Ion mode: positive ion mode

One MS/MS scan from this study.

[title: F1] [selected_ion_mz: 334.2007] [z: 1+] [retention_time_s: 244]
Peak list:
(334.201 10000) precursor
(299.112 765)
(253.107 602)
(281.137 573)
(281.101 552)
(316.190 537) C19H26NO3+
(272.200 475) C18H26NO+
(235.096 394) C13H15O4+
(316.157 343)
(271.117 328)
(316.120 318)
(299.147 286)
(263.127 284) C15H19O4+
(207.101 261) C12H15O3+
(109.065 238) C7H9O+
(230.154 230) C15H20NO+
(239.091 224)
(95.049 221) C6H7O+
(235.132 216) C14H19O3+
(244.169 212) C16H22NO+
(165.091 212) C10H13O2+
(263.091 210)
Annotation: C19H28NO4+; most likely C19H27NO4 as [M+H]+. No structure assigned.
